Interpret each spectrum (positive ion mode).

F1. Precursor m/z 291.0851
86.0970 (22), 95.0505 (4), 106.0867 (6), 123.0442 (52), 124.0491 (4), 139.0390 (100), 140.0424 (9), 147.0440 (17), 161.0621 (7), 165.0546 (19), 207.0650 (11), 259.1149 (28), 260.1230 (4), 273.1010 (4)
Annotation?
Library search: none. Formula: undetermined. By mass alone: 106.0867 C4H12NO2+, 86.0970 C5H12N+. Commonly read as 86.0970 (leucine or isoleucine immonium), though other structures fit. Elutes at 86 s.

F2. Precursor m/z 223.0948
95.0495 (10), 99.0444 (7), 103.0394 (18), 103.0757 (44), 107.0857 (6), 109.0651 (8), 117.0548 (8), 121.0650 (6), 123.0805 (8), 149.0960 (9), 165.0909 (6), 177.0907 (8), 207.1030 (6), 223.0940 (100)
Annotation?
Likely formula C10H16O4 ([M+Na]+, ion C10H16NaO4+). This scan alone may not settle the call. Elutes at 87 s.
Fragment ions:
- 95.0495 = C6H7O+
- 99.0444 = C5H7O2+
- 103.0394 = C4H7O3+
- 103.0757 = C5H11O2+
- 107.0857 = C8H11+
- 109.0651 = C7H9O+
- 117.0548 = C5H9O3+
- 121.0650 = C8H9O+
- 123.0805 = C8H11O+
- 149.0960 = C10H13O+
- 165.0909 = C10H13O2+
- 223.0940 = precursor

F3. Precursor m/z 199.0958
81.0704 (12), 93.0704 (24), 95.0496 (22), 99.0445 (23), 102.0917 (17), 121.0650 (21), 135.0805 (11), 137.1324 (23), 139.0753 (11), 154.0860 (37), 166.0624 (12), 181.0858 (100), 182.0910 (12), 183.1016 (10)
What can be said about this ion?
Likely formula C10H14O4 ([M+H]+, ion C10H15O4+). Elutes at 89 s.
Fragment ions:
- 81.0704 = C6H9+
- 93.0704 = C7H9+
- 95.0496 = C6H7O+
- 99.0445 = C5H7O2+
- 121.0650 = C8H9O+
- 135.0805 = C9H11O+
- 139.0753 = C8H11O2+
- 166.0624 = C9H10O3+•
- 181.0858 = C10H13O3+

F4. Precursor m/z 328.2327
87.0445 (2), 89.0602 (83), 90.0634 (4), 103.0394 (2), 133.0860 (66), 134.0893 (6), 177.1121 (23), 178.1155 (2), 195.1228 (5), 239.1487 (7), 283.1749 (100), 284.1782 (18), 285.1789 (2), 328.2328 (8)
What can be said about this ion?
Tentatively CCOCCOCCOCCOCCOCCOCCO (C14H30O7, [M+NH4]+). Class: Organooxygen compounds. Elutes at 89 s.
Ranked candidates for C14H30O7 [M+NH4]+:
- 0.62 CCOCCOCCOCCOCCOCCOCCO
- 0.38 something else
Fragment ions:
- 89.0602 = C4H9O2+
- 195.1228 = C8H19O5+
- 239.1487 = C10H23O6+
- 283.1749 = C12H27O7+
- 328.2328 = precursor

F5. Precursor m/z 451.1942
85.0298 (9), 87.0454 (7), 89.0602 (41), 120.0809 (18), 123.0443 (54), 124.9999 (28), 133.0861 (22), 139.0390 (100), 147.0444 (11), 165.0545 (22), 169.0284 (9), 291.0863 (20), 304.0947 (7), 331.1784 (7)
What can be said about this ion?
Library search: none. Formula: undetermined. By mass alone: 120.0809 C8H10N+, 89.0602 C4H9O2+. Commonly read as 120.0809 (phenylalanine immonium), 89.0602 (polyethylene glycol unit), though other structures fit. Elutes at 92 s.

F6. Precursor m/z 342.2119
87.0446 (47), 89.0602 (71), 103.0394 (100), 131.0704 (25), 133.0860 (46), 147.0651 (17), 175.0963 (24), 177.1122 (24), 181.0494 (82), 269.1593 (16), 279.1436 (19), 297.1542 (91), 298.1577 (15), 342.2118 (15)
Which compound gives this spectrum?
Likely formula C14H28O8 ([M+NH4]+, ion C14H32NO8+). Elutes at 92 s.
Ranked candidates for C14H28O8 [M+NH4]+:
- 0.12 CCOC(=O)COCCOCCOCCOCCOCCO
- 0.88 something else
Fragment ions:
- 87.0446 = C4H7O2+
- 89.0602 = C4H9O2+
- 103.0394 = C4H7O3+
- 131.0704 = C6H11O3+
- 147.0651 = C6H11O4+
- 175.0963 = C8H15O4+
- 181.0494 = C9H9O4+
- 269.1593 = C11H25O7+
- 279.1436 = C12H23O7+
- 297.1542 = C12H25O8+
- 342.2118 = precursor

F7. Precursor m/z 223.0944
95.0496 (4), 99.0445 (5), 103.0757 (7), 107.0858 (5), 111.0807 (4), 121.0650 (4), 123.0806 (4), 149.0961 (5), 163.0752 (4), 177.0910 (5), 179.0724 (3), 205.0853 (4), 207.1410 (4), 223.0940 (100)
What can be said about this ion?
Likely formula C10H16O4 ([M+Na]+, ion C10H16NaO4+). This scan alone may not settle the call. Elutes at 93 s.
Fragment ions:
- 95.0496 = C6H7O+
- 99.0445 = C5H7O2+
- 103.0757 = C5H11O2+
- 107.0858 = C8H11+
- 111.0807 = C7H11O+
- 121.0650 = C8H9O+
- 123.0806 = C8H11O+
- 149.0961 = C10H13O+
- 163.0752 = C10H11O2+
- 205.0853 = C10H14NaO3+
- 223.0940 = precursor

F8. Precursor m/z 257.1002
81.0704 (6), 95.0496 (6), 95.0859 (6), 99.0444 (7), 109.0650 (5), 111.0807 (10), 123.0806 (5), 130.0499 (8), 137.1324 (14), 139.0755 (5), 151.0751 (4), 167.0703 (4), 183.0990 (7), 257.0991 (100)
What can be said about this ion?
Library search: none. Formula: undetermined. By mass alone: 99.0444 C5H7O2+, 95.0859 C7H11+, 95.0496 C6H7O+, 81.0704 C6H9+. Elutes at 94 s.

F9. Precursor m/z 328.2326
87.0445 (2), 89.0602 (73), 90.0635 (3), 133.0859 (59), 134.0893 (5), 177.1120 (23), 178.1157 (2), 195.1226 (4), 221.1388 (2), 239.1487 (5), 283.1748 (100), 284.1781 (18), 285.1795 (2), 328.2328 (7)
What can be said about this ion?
Tentatively CCOCCOCCOCCOCCOCCOCCO (C14H30O7, [M+NH4]+). Class: Organooxygen compounds. Elutes at 95 s.
Ranked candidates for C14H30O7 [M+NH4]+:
- 0.62 CCOCCOCCOCCOCCOCCOCCO
- 0.38 something else
Fragment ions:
- 89.0602 = C4H9O2+
- 195.1226 = C8H19O5+
- 239.1487 = C10H23O6+
- 283.1748 = C12H27O7+
- 328.2328 = precursor

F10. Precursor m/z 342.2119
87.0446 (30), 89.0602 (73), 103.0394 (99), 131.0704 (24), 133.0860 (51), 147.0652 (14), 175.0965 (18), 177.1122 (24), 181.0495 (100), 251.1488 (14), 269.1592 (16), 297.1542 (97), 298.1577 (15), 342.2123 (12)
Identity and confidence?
Likely formula C14H28O8 ([M+NH4]+, ion C14H32NO8+). Elutes at 98 s.
Ranked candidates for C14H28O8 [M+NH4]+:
- 0.12 CCOC(=O)COCCOCCOCCOCCOCCO
- 0.88 something else
Fragment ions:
- 87.0446 = C4H7O2+
- 89.0602 = C4H9O2+
- 103.0394 = C4H7O3+
- 131.0704 = C6H11O3+
- 147.0652 = C6H11O4+
- 175.0965 = C8H15O4+
- 181.0495 = C9H9O4+
- 251.1488 = C11H23O6+
- 269.1592 = C11H25O7+
- 297.1542 = C12H25O8+
- 342.2123 = precursor

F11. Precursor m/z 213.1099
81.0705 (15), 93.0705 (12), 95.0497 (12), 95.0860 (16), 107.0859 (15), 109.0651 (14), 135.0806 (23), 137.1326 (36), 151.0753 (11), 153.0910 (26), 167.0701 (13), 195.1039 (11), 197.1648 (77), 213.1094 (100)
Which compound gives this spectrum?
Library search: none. Formula: undetermined. Elutes at 100 s.

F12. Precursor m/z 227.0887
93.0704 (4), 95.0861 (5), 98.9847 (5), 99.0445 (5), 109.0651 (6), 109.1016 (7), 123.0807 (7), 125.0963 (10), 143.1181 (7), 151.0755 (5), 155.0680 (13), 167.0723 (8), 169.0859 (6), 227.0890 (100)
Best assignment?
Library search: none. Formula: undetermined. By mass alone: 99.0445 C5H7O2+, 95.0861 C7H11+. Elutes at 100 s.

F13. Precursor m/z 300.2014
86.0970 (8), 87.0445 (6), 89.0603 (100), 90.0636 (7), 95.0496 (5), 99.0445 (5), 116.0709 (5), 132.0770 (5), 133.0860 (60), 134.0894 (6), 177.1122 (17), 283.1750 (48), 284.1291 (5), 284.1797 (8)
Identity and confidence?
Likely Hexaethylene glycol, OCCOCCOCCOCCOCCOCCO (C12H26O7, [M+NH4]+). Class: Organooxygen compounds. Elutes at 102 s.
Ranked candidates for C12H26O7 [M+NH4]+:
- 0.89 Hexaethylene glycol, OCCOCCOCCOCCOCCOCCO
- 0.11 something else
Fragment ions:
- 87.0445 = C4H7O2+
- 89.0603 = C4H9O2+ (*CCOCCO)
- 95.0496 = C6H7O+
- 99.0445 = C5H7O2+
- 283.1750 = C12H27O7+

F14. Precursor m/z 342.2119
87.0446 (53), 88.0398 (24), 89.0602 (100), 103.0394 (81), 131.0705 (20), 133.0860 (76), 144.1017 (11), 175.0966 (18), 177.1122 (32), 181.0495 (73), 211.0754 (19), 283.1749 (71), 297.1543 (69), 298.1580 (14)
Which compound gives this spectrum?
Tentative composition C14H32NO8+. Elutes at 103 s.
Fragment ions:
- 87.0446 = C4H7O2+
- 89.0602 = C4H9O2+
- 103.0394 = C4H7O3+
- 131.0705 = C6H11O3+
- 175.0966 = C8H15O4+
- 181.0495 = C9H9O4+
- 283.1749 = C12H27O7+
- 297.1543 = C12H25O8+

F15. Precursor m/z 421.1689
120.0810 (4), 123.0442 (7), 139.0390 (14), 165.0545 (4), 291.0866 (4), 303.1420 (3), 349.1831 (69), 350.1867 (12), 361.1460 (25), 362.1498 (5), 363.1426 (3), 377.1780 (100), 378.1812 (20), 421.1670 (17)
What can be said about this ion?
Likely formula C16H30O11 ([M+Na]+, ion C16H30NaO11+). Elutes at 104 s.
Fragment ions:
- 123.0442 = C7H7O2+
- 139.0390 = C7H7O3+
- 349.1831 = C14H30NaO8+
- 361.1460 = C14H26NaO9+
- 377.1780 = C15H30NaO9+
- 421.1670 = precursor

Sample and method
Listed for the study as a whole: Homo sapiens, environmental samples
Acquired on: Orbitrap (Q-Exactive)
Study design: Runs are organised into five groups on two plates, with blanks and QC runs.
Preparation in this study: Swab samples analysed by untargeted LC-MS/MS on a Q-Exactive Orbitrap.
Material: swab
Repository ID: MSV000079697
